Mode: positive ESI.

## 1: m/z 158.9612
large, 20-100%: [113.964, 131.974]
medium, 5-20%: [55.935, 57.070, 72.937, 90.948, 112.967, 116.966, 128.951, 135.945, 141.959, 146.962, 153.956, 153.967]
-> Likely inorganic or metal-containing ion. Confidence 0.80. RT 77 s.

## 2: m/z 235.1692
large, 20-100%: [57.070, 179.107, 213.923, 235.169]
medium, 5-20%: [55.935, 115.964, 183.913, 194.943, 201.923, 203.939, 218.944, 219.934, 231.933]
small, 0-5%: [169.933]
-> Losses from the precursor: C4H8 to 179.107. Tentative composition C15H23O2+. This spectrum alone may not be enough to confirm it. RT 79 s.

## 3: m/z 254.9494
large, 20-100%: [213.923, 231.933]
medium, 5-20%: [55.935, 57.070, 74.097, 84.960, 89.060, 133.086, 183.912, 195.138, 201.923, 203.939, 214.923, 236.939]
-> Likely inorganic or metal-containing ion. Confidence 0.80. RT 81 s.

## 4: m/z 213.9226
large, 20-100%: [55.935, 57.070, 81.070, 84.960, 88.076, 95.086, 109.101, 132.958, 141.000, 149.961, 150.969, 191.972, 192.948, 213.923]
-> Likely inorganic or metal-containing ion. This scan alone may not settle the call. Confidence 0.76. RT 82 s.

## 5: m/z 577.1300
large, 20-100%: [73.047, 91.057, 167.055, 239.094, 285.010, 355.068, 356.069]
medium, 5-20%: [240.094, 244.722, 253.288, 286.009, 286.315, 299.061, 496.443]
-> Likely siloxane background ion. Confidence 0.95. RT 85 s.

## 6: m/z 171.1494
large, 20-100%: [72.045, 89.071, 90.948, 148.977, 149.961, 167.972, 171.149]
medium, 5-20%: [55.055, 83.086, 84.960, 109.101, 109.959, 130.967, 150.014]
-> Fragment formulas: 89.071 C3H9N2O+, 83.086 C6H11+, 72.045 C3H6NO+. Ion C9H19N2O+, likely [M+H]+ of C9H18N2O; structure open. RT 88 s.

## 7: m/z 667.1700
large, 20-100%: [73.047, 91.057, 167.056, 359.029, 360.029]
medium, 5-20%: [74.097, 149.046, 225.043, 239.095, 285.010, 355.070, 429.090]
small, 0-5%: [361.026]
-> Likely siloxane background ion. Confidence 0.95. RT 88 s.

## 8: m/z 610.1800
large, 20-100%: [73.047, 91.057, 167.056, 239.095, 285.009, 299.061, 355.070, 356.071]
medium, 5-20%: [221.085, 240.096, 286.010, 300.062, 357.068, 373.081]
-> Likely siloxane background ion. Confidence 0.95. RT 90 s.

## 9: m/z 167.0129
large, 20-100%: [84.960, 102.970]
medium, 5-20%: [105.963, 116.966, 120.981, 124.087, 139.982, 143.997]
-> Likely inorganic or metal-containing ion. Confidence 0.80. RT 92 s.

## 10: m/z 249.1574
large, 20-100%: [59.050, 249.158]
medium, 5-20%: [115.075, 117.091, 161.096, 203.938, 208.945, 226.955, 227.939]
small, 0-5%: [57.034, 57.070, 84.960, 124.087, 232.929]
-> Tentative composition C12H22N2NaO2+. This ion alone may not settle the call. Confidence 0.73. RT 95 s.

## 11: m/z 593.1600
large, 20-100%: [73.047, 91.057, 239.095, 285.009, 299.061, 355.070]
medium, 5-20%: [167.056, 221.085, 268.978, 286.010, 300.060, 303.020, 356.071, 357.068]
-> Likely siloxane background ion. Confidence 0.95. RT 105 s.

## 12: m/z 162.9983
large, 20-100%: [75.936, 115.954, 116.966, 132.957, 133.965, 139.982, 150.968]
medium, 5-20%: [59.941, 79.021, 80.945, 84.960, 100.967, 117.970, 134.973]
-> Likely inorganic or metal-containing ion. Confidence 0.80. RT 106 s.

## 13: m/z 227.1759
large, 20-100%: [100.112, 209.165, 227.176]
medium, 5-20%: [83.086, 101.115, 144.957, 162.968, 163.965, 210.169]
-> Losses from the precursor: H2O to 209.165. Tentatively 1,8-diazacyclotetradecane-2,7-dione, O=C1CCCCC(=O)NCCCCCCN1 (C12H22N2O2, [M+H]+). This scan alone may not settle the call. Confidence 0.59. RT 110 s.
Candidates for C12H22N2O2 [M+H]+, with the chance of each: 1,8-diazacyclotetradecane-2,7-dione, O=C1CCCCC(=O)NCCCCCCN1, p=0.59; something else, p=0.41

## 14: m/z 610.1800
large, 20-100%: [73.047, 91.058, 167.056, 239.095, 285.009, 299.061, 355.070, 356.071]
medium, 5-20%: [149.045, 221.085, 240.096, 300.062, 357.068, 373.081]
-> Likely siloxane background ion. Confidence 0.95. RT 111 s.

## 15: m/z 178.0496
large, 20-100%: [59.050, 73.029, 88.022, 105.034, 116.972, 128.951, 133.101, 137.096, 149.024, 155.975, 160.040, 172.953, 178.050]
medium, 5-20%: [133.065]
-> Losses from the precursor: H2O to 160.040. Assigned ions: 160.040 C9H6NO2+, 105.034 C7H5O+, 73.029 C3H5O2+. Ion C9H8NO3+, likely [M+H]+ of C9H7NO3; structure open. RT 118 s.

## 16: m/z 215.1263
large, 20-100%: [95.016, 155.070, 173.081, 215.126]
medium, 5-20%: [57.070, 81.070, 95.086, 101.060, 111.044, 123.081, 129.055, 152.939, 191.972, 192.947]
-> By mass alone: 95.086 C7H11+, 81.070 C6H9+, 57.070 C4H9+. RT 118 s.

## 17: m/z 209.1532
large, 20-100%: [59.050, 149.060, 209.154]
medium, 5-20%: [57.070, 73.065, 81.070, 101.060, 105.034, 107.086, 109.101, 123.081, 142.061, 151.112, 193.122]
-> Fragment formulas: 109.101 C8H13+, 105.034 C7H5O+, 59.050 C3H7O+. Tentative composition C13H21O2+. Confidence 0.87. RT 120 s.
Candidates for C13H20O2 [M+H]+, with the chance of each: CC(=O)C=CC12OC1(C)CCCC2(C)C, p=0.30; something else, p=0.70

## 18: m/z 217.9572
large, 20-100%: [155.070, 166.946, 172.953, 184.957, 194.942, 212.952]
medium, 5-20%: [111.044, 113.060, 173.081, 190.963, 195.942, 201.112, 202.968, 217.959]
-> Likely inorganic or metal-containing ion. Confidence 0.80. RT 122 s.

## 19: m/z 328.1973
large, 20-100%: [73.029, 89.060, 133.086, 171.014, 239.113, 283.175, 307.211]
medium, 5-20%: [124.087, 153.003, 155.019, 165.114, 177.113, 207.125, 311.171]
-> Losses from the precursor: NH3 to 311.171, CH3NO to 283.175. By mass alone: 89.060 C4H9O2+, 73.029 C3H5O2+. Commonly read as 89.060 (polyethylene glycol unit), though other structures fit. RT 123 s.

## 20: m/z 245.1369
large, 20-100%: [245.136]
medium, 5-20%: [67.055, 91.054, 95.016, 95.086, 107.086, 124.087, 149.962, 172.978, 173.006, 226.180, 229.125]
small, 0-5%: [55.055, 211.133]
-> By mass alone: 107.086 C8H11+, 95.086 C7H11+, 91.054 C7H7+, 67.055 C5H7+, 55.055 C4H7+. Commonly read as 91.054 (benzyl or tropylium), though other structures fit. RT 123 s.

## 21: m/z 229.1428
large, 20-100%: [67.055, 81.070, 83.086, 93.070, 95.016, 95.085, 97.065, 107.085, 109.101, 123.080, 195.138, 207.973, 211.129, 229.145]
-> Losses from the precursor: C6H10O4 to 83.086. Fragments: 95.085 C7H11+, 81.070 C6H9+. Tentative composition C12H21O4+. Confidence 0.69. RT 124 s.

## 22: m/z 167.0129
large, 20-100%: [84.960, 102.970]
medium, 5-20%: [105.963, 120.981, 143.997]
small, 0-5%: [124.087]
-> Likely inorganic or metal-containing ion. Confidence 0.80. RT 125 s.

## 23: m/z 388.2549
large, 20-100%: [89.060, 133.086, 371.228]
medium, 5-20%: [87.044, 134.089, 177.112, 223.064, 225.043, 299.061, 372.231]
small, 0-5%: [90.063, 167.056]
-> Losses from the precursor: NH3 to 371.228. Assigned ions: 371.228 C16H35O9+, 177.112 C8H17O4+, 167.056 C5H11O6+, 133.086 C6H13O3+, 89.060 C4H9O2+, 87.044 C4H7O2+. Likely Octaethylene glycol, OCCOCCOCCOCCOCCOCCOCCOCCO (C16H34O9, [M+NH4]+). Class: Organooxygen compounds. Confidence 0.88. RT 128 s.
Candidates for C16H34O9 [M+NH4]+, with the chance of each: Octaethylene glycol, OCCOCCOCCOCCOCCOCCOCCOCCO, p=0.88; something else, p=0.12

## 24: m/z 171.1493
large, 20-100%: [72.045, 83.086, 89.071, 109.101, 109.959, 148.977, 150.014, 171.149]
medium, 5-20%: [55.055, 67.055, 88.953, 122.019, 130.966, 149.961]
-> Peaks explained: 109.101 C8H13+, 89.071 C3H9N2O+, 83.086 C6H11+, 72.045 C3H6NO+, 67.055 C5H7+, 55.055 C4H7+. Tentative composition C9H19N2O+. Confidence 0.70. RT 129 s.

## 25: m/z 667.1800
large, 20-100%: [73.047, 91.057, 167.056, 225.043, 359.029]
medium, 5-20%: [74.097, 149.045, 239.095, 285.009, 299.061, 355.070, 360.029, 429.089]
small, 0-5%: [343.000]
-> Likely siloxane background ion. Confidence 0.95. RT 130 s.

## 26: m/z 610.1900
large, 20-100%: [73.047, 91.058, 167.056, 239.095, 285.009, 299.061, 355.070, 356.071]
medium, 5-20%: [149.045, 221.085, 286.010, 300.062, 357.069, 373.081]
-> Likely siloxane background ion. Confidence 0.95. RT 132 s.

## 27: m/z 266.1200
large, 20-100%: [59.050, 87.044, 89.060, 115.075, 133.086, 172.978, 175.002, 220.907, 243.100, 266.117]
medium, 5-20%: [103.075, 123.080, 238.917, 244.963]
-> By mass alone: 89.060 C4H9O2+, 87.044 C4H7O2+, 59.050 C3H7O+. Commonly read as 89.060 (polyethylene glycol unit), though other structures fit. RT 132 s.

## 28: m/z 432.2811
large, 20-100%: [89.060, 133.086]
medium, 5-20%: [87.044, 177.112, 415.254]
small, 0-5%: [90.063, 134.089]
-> Losses from the precursor: NH3 to 415.254. Fragment formulas: 133.086 C6H13O3+, 89.060 C4H9O2+. Likely Nonaethylene glycol, OCCOCCOCCOCCOCCOCCOCCOCCOCCO (C18H38O10, [M+NH4]+). Confidence 0.88. RT 135 s.
Candidates for C18H38O10 [M+NH4]+, with the chance of each: Nonaethylene glycol, OCCOCCOCCOCCOCCOCCOCCOCCOCCO, p=0.88; something else, p=0.12

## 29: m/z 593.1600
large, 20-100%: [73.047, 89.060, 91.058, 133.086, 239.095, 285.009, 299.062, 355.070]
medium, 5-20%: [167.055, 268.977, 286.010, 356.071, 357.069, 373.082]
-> Likely siloxane background ion. Confidence 0.95. RT 148 s.

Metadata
Instrument: Q Exactive
Preparation in this study: Thermo Vanquish UHPLC coupled to Q Exactive, data-dependent acquisition, positive ionisation mode.
Method: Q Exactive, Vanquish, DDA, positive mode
Dataset: cyclic peptide 94NPD2 - positive mode
Accession: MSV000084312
